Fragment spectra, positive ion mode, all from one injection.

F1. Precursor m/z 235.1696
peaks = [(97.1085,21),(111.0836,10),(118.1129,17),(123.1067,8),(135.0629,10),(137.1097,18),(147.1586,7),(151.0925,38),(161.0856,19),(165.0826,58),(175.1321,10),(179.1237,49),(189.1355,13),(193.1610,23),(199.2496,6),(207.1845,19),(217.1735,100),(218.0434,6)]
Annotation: Composition C15H23O2+; not identified further. This scan alone may not settle the call. Much of the strong signal is not assigned to this ion. Elutes at 952 s.

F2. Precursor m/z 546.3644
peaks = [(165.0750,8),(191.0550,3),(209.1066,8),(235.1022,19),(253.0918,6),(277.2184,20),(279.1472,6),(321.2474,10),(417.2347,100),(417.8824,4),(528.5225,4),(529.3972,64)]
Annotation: Composition C28H52NO9+; not identified further. Class: Benzene and substituted derivatives. This scan alone may not settle the call. Elutes at 957 s.
Peaks: 165.0750 C6H13O5+; 253.0918 C9H17O8+; 277.2184 C18H29O2+

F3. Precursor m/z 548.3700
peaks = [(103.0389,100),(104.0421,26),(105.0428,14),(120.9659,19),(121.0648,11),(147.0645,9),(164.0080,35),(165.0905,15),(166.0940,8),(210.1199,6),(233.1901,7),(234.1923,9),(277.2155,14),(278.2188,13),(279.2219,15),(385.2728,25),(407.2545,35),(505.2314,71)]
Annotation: Tentative composition C28H55NO7P+. This spectrum alone may not be enough to confirm it. Elutes at 967 s.
Peaks: 103.0389 C4H7O3+; 121.0648 C8H9O+; 147.0645 C6H11O4+; 165.0905 C10H13O2+; 233.1901 C16H25O+; 277.2155 C18H29O2+; 407.2545 C20H40O6P+

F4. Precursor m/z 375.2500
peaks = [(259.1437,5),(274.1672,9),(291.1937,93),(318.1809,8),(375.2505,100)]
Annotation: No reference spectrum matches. No confident formula. Elutes at 970 s.

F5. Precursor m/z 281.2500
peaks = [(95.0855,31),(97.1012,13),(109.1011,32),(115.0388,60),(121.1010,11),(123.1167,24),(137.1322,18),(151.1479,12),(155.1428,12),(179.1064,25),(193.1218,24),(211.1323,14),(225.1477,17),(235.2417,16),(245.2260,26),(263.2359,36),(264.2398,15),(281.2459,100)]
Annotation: Tentative composition C18H33O2+. Elutes at 975 s.
Peaks: 95.0855 C7H11+; 97.1012 C7H13+; 109.1011 C8H13+; 121.1010 C9H13+; 123.1167 C9H15+; 137.1322 C10H17+; 151.1479 C11H19+; 155.1428 C10H19O+; 235.2417 C17H31+ loss of CH2O2; 245.2260 C18H29+ loss of 2 H2O; 263.2359 C18H31O+ loss of H2O; 281.2459 C18H33O2+ precursor

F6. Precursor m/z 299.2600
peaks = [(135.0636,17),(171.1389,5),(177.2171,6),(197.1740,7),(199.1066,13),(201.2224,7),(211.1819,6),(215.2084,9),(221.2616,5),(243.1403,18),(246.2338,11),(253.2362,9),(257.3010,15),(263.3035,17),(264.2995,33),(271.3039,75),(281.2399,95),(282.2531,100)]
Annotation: Tentative composition C18H35O3+. This scan alone may not settle the call. Much of the strong signal is not assigned to this ion. Elutes at 979 s.

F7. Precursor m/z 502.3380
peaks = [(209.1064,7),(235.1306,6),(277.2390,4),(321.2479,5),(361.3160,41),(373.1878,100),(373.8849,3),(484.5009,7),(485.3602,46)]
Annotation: Composition C26H48NO8+; not identified further. This scan alone may not settle the call. Elutes at 982 s.
Peaks: 373.1878 C18H29O8+

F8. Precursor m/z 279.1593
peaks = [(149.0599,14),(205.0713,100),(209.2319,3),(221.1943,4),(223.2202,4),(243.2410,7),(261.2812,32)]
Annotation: Composition C16H23O4+; not identified further. This scan alone may not settle the call. Much of the strong signal is not assigned to this ion. Elutes at 989 s.

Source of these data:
Sample origin: Homo sapiens
Mass spectrometer: LTQ Orbitrap Velos
Run details: method: lipidomics LC-MS/MS, HSST3 column, positive mode; treatment: mock infection (control); material: primary lung fibroblasts; time: 24 h
Project: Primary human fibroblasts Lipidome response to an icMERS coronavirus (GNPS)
